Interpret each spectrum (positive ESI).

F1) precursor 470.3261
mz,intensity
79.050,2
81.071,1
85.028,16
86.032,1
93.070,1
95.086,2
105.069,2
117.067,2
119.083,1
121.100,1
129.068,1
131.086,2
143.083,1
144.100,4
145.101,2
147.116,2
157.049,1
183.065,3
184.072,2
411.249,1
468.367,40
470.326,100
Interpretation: Main product ions: 144.100 C7H14NO2+, 85.028 C4H5O2+. The ion is C29H44NO4+. It comes off at 503 s.

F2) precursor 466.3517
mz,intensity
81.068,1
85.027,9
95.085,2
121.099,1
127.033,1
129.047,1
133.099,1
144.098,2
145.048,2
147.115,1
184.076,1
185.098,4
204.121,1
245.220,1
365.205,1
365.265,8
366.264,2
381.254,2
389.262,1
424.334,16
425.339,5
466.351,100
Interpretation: Ion formula probably C27H48NO5+. It comes off at 482 s.

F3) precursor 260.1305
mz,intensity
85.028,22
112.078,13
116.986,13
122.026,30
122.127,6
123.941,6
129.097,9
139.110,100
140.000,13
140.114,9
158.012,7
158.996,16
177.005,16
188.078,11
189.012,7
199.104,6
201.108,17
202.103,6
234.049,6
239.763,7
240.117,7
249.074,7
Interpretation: Fragment formulas: 139.110 C9H15O+, 122.026 C3H8NO2S+, 85.028 C4H5O2+. Ion C12H22NO3S+, likely [M+H]+ of C12H21NO3S; structure open. It comes off at 243 s.

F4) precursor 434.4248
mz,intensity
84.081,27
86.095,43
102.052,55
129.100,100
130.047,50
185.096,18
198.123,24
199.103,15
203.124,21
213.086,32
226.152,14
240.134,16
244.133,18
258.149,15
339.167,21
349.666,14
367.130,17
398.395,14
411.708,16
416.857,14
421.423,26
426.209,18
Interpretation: Low-mass fragments fit 86.095 C5H12N+, 84.081 C5H10N+. It comes off at 235 s.

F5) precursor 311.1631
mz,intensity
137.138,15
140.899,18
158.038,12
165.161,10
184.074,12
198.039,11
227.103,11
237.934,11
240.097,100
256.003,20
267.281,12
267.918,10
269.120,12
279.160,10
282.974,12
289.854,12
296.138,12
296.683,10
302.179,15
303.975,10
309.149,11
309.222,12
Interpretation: Not annotated. It comes off at 546 s.

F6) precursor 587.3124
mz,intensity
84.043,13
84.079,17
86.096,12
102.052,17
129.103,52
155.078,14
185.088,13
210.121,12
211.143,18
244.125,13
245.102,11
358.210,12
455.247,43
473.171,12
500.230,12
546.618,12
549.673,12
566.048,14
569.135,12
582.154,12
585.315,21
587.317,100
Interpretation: Low-mass fragments fit 86.096 C5H12N+, 84.079 C5H10N+. It comes off at 243 s.

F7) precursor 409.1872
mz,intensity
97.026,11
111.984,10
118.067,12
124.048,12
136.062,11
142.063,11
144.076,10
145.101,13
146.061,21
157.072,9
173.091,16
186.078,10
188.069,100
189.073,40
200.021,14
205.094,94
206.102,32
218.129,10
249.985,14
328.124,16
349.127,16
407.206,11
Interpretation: Main product ions: 205.094 C11H13N2O2+, 188.069 C11H10NO2+, 173.091 C7H13N2O3+. Ion formula probably C22H25N4O4+. It comes off at 173 s.

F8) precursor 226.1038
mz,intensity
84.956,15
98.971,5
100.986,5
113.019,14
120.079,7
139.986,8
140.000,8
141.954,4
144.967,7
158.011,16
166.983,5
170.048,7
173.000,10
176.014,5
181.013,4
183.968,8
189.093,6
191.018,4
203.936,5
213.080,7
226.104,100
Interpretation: The ion is C9H17NNaO4+. This ion alone may not settle the call. It comes off at 249 s.

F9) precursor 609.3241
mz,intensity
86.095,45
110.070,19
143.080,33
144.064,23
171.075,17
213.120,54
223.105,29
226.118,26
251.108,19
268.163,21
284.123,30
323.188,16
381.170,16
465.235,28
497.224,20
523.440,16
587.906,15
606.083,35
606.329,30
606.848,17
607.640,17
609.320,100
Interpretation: Low-mass fragments fit 144.064 C6H10NO3+, 86.095 C5H12N+. It comes off at 231 s.

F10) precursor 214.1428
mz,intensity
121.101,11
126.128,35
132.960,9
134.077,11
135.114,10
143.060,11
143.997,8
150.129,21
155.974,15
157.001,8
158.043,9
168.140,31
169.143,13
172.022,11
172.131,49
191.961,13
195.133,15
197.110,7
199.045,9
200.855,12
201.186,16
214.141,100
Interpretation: Mass differences fit C2H2O to 172.131. Main product ions: 172.131 C9H18NO2+, 135.114 C10H15+, 121.101 C9H13+. Ion C11H20NO3+, likely [M+H]+ of C11H19NO3; structure open. It comes off at 328 s.

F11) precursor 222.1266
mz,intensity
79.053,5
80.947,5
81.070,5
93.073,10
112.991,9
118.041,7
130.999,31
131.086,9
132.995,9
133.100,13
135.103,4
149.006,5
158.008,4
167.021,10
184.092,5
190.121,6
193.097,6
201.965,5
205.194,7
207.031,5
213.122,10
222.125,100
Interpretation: Low-mass fragments fit 133.100 C10H13+, 81.070 C6H9+. It comes off at 600 s.

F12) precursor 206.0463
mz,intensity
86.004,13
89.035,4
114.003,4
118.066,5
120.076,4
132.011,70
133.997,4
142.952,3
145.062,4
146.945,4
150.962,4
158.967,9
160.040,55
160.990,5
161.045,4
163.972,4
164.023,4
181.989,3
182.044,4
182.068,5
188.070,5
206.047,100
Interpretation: Mass differences fit CH2O2 to 160.040. Ion C7H12NO4S+, likely [M+H]+ of C7H11NO4S; structure open. Class: Carboxylic acids and derivatives. It comes off at 209 s.
Ranked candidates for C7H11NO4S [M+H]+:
2-ethoxycarbonyl-1,3-thiazolidine-4-carboxylic acid, CCOC(=O)C1NC(C(=O)O)CS1 0.18
CC(C(=O)O)C1NC(C(=O)O)CS1 (in silico) 0.09
none of these 0.73

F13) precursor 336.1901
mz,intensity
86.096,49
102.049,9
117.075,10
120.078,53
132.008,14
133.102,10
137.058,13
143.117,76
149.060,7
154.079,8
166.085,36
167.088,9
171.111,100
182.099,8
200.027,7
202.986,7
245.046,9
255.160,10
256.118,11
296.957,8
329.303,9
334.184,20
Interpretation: Ion formula probably C17H26N3O4+. It comes off at 266 s.
Ranked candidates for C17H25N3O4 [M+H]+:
Gly-Leu-Phe, CC(C)CC(NC(=O)CN)C(=O)NC(Cc1ccccc1)C(=O)O 0.31
Leu-Gly-Phe, CC(C)CC(N)C(=O)NCC(=O)NC(Cc1ccccc1)C(=O)O 0.09
Gly-Ile-Phe, CCC(C)C(NC(=O)CN)C(=O)NC(Cc1ccccc1)C(=O)O 0.06
Ile-Gly-Phe, CCC(C)C(N)C(=O)NCC(=O)NC(Cc1ccccc1)C(=O)O 0.04
none of these 0.50

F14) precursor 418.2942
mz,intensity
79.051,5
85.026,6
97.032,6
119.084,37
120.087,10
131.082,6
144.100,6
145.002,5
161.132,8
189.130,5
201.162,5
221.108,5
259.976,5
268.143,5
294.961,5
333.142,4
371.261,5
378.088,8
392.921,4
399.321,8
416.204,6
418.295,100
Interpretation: Main product ions: 161.132 C12H17+, 119.084 C9H11+. Ion formula probably C25H40NO4+. It comes off at 455 s.

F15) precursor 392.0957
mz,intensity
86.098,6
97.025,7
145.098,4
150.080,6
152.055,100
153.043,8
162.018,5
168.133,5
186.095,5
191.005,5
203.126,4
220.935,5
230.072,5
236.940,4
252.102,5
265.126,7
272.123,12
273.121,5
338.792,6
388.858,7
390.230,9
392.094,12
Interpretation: Ion formula probably C12H19N5O8P+. It comes off at 180 s.
Ranked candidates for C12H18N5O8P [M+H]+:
CCOP(=O)(O)OC1C(CO)OC(n2cnc3c(=O)[nH]c(N)nc32)C1O 0.05
COC1C(COP(=O)(O)OC)OC(n2cnc3c(=O)[nH]c(N)nc32)C1O 0.05
Nc1nc2c(ncn2C2OC(COCCP(=O)(O)O)C(O)C2O)c(=O)[nH]1 0.04
none of these 0.86

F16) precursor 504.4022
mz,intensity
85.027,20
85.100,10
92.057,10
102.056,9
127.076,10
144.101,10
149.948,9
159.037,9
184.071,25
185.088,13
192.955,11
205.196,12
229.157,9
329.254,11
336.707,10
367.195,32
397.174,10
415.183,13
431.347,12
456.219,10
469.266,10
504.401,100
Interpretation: Low-mass fragments fit 85.100 C6H13+. It comes off at 583 s.

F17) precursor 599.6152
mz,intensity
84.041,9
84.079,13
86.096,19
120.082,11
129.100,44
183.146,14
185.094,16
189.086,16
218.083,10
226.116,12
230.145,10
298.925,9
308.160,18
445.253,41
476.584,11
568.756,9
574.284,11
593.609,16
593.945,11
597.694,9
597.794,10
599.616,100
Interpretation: Low-mass fragments fit 86.096 C5H12N+, 84.079 C5H10N+. It comes off at 237 s.

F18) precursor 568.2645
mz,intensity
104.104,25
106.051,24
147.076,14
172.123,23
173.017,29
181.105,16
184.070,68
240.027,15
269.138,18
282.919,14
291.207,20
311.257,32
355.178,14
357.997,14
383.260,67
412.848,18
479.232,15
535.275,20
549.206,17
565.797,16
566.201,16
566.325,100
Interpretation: The ion is C26H44NNaO9P+. This ion alone may not settle the call. It comes off at 477 s.

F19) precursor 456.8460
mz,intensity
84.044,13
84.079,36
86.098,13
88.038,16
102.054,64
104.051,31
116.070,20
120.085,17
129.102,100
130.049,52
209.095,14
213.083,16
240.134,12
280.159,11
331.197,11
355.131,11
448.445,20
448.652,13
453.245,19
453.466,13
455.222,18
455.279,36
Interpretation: Low-mass fragments fit 130.049 C5H8NO3+, 116.070 C5H10NO2+, 102.054 C4H8NO2+, 88.038 C3H6NO2+, 84.079 C5H10N+. It comes off at 242 s.

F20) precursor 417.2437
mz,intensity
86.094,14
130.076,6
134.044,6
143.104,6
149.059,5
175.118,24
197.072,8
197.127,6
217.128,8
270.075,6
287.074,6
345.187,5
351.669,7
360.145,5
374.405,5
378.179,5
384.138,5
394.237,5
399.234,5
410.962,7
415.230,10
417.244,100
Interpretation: Mass differences fit H2O to 399.234. It comes off at 198 s.

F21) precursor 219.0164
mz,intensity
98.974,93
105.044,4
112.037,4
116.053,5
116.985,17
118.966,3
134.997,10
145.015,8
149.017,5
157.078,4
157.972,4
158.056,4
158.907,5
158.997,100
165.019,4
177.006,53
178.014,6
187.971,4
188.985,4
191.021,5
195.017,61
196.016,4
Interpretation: Likely metal adduct ion. It comes off at 88 s.

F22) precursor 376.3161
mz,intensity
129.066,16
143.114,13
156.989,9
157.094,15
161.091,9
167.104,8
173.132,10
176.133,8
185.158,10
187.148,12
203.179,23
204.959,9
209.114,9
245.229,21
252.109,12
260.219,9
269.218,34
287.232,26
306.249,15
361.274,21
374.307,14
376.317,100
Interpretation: Low-mass fragments fit 173.132 C13H17+. It comes off at 583 s.

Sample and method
Organism or sample type: Mus musculus
Acquired on: maXis
Study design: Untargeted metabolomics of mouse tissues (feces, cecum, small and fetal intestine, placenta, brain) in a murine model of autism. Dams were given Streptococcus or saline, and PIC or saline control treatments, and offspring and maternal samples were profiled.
Title: CalTech murine model autism study
Accession: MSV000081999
